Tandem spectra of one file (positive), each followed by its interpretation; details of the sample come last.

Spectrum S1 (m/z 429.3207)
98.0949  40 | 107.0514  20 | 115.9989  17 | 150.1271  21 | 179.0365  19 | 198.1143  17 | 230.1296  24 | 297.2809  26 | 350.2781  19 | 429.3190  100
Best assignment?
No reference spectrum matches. Formula: undetermined. By mass alone: 150.1271 C10H16N+, 98.0949 C6H12N+. Retention time: 7.7 min.

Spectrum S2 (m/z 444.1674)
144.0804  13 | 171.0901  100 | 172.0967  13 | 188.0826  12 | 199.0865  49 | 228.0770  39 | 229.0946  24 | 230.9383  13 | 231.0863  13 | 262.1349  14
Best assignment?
[M+H]+ of C24H21N5O4; a weak lead is BRD-K35234321-001-01-9, CC1C(=O)N2c3ccccc3C3(O)CC4C(=O)NC(C)(c5nc6ccccc6c(=O)n54)N1C23 or something close to it. Class: Diazanaphthalenes. Estimated probability 0.58. Retention time: 4.9 min.
Peaks:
- 231.0863 = C11H11N4O2+
- 228.0770 = C12H10N3O2+
- 199.0865 = C12H11N2O+
- 172.0967 = C8H14NO3+
- 171.0901 = C11H11N2+
- 144.0804 = C10H10N+
Structure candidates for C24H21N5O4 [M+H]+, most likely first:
- BRD-K35234321-001-01-9, CC1C(=O)N2c3ccccc3C3(O)CC4C(=O)NC(C)(c5nc6ccccc6c(=O)n54)N1C23, p=43%
- Fumiquinazoline, CC1NC2N(C1=O)c1ccccc1C21CC2C(=O)NC(C)(O1)c1nc3ccccc3c(=O)n12, p=16%
- Cottoquinazoline F, CC1NC2N(C1=O)c1ccccc1C21CC2C(=O)N(C)C(O1)c1nc3ccccc3c(=O)n12, p=9%
- not listed, p=32%

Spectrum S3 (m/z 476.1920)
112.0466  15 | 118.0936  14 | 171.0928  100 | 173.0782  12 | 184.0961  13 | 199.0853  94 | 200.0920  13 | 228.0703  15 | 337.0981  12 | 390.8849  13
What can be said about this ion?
Tentative composition C25H26N5O5+. A better scan would help confirm this. Estimated probability 0.81. Retention time: 5.0 min.
Peaks:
- 337.0981 = C22H13N2O2+
- 228.0703 = C7H10N5O4+
- 199.0853 = C12H11N2O+
- 184.0961 = C9H14NO3+

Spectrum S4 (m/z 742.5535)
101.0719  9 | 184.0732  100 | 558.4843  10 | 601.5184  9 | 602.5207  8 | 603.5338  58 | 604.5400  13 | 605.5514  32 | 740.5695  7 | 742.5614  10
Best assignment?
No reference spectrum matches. Formula: undetermined. By mass alone: 101.0719 C4H9N2O+. Retention time: 9.5 min.

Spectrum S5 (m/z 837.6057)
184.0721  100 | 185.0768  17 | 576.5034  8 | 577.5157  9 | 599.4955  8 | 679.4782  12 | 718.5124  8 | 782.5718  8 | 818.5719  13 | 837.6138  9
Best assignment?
Tentative composition C47H86N2O8P+. Retention time: 8.6 min.
Peaks:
- 837.6138 = C47H86N2O8P+ precursor
- 782.5718 = C44H81NO8P+ loss of C3H5N
- 718.5124 = C42H73NO6P+
- 679.4782 = C38H68N2O6P+

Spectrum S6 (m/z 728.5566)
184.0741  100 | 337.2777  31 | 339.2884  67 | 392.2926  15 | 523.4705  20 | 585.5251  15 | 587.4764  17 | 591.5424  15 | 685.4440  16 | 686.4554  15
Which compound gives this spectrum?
Tentative composition C41H79NO7P+. A better scan would help confirm this. Estimated probability 0.72. Retention time: 9.3 min.
Peaks:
- 591.5424 = C35H76O4P+
- 587.4764 = C34H68O5P+
- 585.5251 = C39H69O3+
- 523.4705 = C33H63O4+
- 339.2884 = C21H39O3+

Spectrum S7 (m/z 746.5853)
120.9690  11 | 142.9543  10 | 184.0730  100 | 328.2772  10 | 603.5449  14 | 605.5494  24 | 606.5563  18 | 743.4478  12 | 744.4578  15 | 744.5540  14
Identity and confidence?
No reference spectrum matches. Formula: undetermined. Retention time: 10.7 min.

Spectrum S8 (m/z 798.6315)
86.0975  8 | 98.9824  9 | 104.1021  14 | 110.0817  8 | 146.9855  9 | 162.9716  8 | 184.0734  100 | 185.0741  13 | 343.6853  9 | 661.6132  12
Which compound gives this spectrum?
A weak lead: PC O-38:3, C46H88NO7P, [M+H]+. Estimated probability 0.58. Retention time: 8.2 min.
Peaks:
- 661.6132 = C43H81O4+
- 98.9824 = H4O4P+
- 86.0975 = C5H12N+

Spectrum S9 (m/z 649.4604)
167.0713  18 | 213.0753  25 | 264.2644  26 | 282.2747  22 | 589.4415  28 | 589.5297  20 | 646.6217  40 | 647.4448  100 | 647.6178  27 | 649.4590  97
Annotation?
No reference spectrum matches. Formula: undetermined. Neutral losses: C2H4O2 to 589.4415. Retention time: 11.2 min.

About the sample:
Species named by the depositors: Homo sapiens
Acquired on: maXis
Preparation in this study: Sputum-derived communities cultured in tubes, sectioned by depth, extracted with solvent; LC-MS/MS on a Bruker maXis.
Treatment: tobramycin
Material: sputum culture section
Project: 3D WinCF Tubes
MassIVE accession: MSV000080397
